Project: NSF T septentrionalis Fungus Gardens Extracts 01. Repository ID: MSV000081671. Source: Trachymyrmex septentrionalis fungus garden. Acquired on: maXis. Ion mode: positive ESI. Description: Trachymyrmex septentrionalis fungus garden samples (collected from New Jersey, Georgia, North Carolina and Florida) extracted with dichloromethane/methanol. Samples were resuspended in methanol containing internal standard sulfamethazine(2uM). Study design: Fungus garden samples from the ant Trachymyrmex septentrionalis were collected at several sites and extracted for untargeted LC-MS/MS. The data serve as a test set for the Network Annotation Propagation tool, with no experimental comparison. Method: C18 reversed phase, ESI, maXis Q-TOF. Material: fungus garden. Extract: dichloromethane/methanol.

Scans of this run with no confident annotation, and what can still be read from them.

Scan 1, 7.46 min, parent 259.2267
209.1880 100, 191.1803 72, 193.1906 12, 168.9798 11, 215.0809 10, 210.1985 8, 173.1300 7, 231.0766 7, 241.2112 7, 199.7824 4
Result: Composition C15H31O3+; not identified further. This scan alone may not settle the call.

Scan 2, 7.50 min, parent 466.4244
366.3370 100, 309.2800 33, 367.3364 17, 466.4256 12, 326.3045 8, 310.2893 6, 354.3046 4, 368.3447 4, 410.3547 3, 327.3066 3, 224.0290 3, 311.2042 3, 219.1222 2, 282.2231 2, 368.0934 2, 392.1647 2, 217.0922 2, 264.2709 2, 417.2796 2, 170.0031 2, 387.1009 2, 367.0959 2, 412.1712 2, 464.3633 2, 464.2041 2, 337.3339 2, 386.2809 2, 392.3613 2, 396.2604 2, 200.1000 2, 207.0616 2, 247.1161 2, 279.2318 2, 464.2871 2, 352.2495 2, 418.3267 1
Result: Likely formula C29H55NO3 ([M+H]+, ion C29H56NO3+).
Candidates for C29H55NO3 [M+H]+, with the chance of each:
  0.19 CCCCCCCCC=CCCCCCCCC(=O)OCCN1C(C)(C)CC(O)CC1(C)C (in silico)
  0.81 something else
Assigned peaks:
  466.4256 = precursor
  367.3364 = C27H43+ (C2H13NO3 lost)
  366.3370 = C23H44NO2+ (C6H12O lost)
  326.3045 = C20H40NO2+ (C9H16O lost)
  309.2800 = C20H37O2+ (C9H19NO lost)

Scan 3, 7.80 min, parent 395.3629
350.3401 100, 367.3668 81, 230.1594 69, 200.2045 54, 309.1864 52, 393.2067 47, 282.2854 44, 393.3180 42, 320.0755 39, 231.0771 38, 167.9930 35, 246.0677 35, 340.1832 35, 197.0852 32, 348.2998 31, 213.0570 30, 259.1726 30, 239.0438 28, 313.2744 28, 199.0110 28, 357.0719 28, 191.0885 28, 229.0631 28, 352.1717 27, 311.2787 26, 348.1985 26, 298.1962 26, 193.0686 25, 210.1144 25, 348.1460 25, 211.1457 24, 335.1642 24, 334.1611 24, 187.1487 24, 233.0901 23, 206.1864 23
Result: Tentative composition C24H47N2O2+. Much of the strong signal is not assigned to this ion.

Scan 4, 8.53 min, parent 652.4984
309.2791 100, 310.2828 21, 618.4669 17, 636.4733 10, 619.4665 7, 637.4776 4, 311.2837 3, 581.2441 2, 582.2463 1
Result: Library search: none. Ranked ion formulas (unconfirmed): C34H70NO10+ (score 0.09, explains 61%).

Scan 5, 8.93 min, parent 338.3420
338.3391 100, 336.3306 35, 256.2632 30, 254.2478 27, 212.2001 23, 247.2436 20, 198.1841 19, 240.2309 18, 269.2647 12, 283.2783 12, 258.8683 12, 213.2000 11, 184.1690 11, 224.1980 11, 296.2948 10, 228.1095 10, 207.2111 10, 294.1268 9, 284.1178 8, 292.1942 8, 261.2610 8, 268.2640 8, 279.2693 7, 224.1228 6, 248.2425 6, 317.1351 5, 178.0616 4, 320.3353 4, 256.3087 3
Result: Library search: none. No confident formula. Losses from the precursor: C3H6 to 296.2948, C3H9N to 279.2693.

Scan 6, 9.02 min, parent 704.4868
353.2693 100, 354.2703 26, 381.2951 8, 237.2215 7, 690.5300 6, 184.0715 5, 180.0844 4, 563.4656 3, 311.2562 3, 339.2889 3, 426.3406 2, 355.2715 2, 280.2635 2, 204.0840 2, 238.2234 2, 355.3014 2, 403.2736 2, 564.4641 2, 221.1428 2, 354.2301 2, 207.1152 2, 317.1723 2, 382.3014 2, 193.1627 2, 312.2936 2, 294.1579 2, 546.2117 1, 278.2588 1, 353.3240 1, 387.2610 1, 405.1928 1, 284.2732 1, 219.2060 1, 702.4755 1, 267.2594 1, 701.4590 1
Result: Tentative composition C37H71NO9P+.
Assigned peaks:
  353.2693 = C21H37O4+
  237.2215 = C16H29O+

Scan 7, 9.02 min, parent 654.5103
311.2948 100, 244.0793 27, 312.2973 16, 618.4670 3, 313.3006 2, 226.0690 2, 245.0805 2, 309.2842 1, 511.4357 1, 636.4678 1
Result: Likely CCCCCCCCCCCCCCCCCC(=O)OCCOCCOCCOCCOCCOCCOCCOCCO or a close isomer (C34H68O10, [M+NH4]+). Likely class: Fatty Acyls.
Candidates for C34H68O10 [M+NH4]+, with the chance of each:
  0.71 CCCCCCCCCCCCCCCCCC(=O)OCCOCCOCCOCCOCCOCCOCCOCCO
  0.29 something else
Assigned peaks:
  311.2948 = C20H39O2+

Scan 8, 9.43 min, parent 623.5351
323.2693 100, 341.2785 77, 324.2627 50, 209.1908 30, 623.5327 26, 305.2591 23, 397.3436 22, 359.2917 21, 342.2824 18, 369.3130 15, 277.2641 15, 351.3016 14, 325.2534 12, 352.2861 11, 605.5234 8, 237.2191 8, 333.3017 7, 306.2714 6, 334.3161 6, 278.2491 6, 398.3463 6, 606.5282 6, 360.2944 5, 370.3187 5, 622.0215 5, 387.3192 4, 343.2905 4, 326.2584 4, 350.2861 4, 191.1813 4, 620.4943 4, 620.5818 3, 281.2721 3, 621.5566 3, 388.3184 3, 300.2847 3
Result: Tentative composition C37H71N2O5+.
Assigned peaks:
  623.5327 = precursor
  605.5234 = C37H69N2O4+ (H2O lost)
  397.3436 = C23H45N2O3+
  359.2917 = C19H39N2O4+
  351.3016 = C21H39N2O2+
  341.2785 = C19H37N2O3+
  325.2534 = C23H33O+
  323.2693 = C19H35N2O2+
  305.2591 = C19H33N2O+
  277.2641 = C18H33N2+

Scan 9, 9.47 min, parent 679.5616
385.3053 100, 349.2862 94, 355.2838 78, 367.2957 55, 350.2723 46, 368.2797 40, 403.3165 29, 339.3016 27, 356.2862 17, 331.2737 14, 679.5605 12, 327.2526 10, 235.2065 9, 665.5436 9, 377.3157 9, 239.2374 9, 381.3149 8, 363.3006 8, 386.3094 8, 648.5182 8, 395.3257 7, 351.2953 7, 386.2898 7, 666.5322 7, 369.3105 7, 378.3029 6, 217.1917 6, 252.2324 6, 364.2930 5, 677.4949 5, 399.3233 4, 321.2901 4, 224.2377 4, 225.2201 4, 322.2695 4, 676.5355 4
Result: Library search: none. Ranked ion formulas (unconfirmed): C40H75N2O6+ (score 0.32, explains 90%).

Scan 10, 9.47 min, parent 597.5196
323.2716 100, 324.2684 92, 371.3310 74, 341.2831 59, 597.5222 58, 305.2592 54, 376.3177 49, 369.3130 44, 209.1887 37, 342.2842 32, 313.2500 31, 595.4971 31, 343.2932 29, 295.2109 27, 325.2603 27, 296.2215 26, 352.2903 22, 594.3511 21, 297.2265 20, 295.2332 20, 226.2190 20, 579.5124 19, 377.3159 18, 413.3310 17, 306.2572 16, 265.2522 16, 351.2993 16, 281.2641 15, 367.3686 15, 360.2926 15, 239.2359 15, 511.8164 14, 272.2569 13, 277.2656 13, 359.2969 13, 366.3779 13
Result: Composition C35H69N2O5+; not identified further. This scan alone may not settle the call.

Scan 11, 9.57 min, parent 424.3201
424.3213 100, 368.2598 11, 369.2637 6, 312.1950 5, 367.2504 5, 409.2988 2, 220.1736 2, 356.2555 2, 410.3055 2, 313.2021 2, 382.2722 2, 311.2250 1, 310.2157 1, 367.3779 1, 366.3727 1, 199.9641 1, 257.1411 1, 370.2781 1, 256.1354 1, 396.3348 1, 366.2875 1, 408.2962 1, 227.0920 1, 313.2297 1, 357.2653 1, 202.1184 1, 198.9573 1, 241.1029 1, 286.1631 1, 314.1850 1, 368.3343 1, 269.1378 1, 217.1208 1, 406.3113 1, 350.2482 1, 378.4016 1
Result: Likely formula C28H41NO2 ([M+H]+, ion C28H42NO2+).
Candidates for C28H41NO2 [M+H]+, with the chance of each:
  0.39 CC(C)(C)C1=CC(=Nc2cc(C(C)(C)C)c(O)c(C(C)(C)C)c2)C=C(C(C)(C)C)C1=O
  0.07 CC(C)(C)C1=CC(=Nc2cc(C(C)(C)C)c(O)c(C(C)(C)C)c2)C(=O)C(C(C)(C)C)=C1
  0.04 CC(C)(C)C1=CC(=O)C=C(C(C)(C)C)C1=Nc1cc(C(C)(C)C)c(O)c(C(C)(C)C)c1
  0.03 CC(C)(C)C1=CC(=Nc2cc(C(C)(C)C)cc(C(C)(C)C)c2O)C(=O)C(C(C)(C)C)=C1
  0.47 something else
Assigned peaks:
  424.3213 = precursor
  410.3055 = C27H40NO2+ (CH2 lost)
  409.2988 = C27H39NO2+•
  406.3113 = C28H40NO+ (H2O lost)
  382.2722 = C25H36NO2+ (C3H6 lost)
  368.2598 = C24H34NO2+ (C4H8 lost)
  367.2504 = C24H33NO2+•
  350.2482 = C24H32NO+ (C4H10O lost)
  313.2021 = C20H27NO2+•
  312.1950 = C20H26NO2+ (C8H16 lost)
  311.2250 = C21H29NO+•
  310.2157 = C21H28NO+ (C7H14O lost)

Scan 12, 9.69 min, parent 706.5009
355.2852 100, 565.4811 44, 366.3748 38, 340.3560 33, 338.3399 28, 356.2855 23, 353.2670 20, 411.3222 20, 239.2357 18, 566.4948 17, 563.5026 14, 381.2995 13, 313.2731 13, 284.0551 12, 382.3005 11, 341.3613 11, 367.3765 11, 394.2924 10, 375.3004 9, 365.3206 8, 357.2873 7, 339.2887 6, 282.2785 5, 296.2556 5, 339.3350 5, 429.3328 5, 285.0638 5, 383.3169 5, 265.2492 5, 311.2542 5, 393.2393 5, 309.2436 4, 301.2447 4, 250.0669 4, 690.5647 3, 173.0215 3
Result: Likely formula C37H72NO9P ([M+H]+, ion C37H73NO9P+). Likely class: Glycerophospholipids.
Assigned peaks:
  565.4811 = C35H65O5+ (C2H8NO4P lost)
  563.5026 = C36H67O4+ (CH6NO5P lost)
  411.3222 = C21H48O5P+
  393.2393 = C19H38O6P+
  383.3169 = C23H43O4+
  381.2995 = C23H41O4+
  375.3004 = C21H44O3P+
  365.3206 = C27H41+
  355.2852 = C21H39O4+
  353.2670 = C21H37O4+
  340.3560 = C22H46NO+
  339.2887 = C21H39O3+
  338.3399 = C22H44NO+
  313.2731 = C19H37O3+
  309.2436 = C19H33O3+
  282.2785 = C18H36NO+
  239.2357 = C16H31O+

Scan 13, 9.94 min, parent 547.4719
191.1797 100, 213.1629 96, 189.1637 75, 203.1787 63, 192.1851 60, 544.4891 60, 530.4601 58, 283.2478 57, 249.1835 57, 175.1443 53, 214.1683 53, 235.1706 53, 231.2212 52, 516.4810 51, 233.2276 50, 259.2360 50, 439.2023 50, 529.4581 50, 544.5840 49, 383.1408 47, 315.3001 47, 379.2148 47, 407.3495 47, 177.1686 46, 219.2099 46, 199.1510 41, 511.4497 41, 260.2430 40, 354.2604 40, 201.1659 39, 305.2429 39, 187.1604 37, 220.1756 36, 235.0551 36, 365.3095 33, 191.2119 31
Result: Composition C35H63O4+; not identified further. Much of the strong signal is not assigned to this ion.

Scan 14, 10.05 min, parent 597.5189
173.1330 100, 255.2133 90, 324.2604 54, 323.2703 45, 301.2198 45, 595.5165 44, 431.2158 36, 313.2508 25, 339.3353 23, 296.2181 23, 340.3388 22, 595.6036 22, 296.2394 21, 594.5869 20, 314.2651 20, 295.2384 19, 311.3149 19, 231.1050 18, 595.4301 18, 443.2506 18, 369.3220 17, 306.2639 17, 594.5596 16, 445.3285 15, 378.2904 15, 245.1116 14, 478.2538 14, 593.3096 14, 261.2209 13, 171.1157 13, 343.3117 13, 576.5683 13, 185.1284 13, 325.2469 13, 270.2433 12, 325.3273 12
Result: Composition C35H69N2O5+; not identified further. This scan alone may not settle the call.

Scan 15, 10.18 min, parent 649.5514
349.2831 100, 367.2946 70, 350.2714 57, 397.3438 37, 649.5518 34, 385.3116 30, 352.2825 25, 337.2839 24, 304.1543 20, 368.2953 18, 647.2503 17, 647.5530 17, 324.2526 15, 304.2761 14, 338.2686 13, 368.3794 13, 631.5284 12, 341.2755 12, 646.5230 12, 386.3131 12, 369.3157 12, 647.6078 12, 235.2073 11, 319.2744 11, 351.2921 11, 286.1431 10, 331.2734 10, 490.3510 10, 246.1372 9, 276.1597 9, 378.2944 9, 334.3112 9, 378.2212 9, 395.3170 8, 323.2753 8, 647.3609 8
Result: Tentative composition C39H73N2O5+.
Assigned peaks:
  649.5518 = precursor
  397.3438 = C23H45N2O3+
  395.3170 = C24H43O4+
  367.2946 = C21H39N2O3+
  351.2921 = C25H37N+•
  350.2714 = C24H34N2+•
  349.2831 = C21H37N2O2+
  338.2686 = C20H36NO3+
  337.2839 = C20H37N2O2+
  334.3112 = C22H40NO+
  331.2734 = C21H35N2O+
  324.2526 = C19H34NO3+
  319.2744 = C20H35N2O+
  304.2761 = C21H36O+•
  304.1543 = C17H22NO4+
  286.1431 = C17H20NO3+
  276.1597 = C16H22NO3+
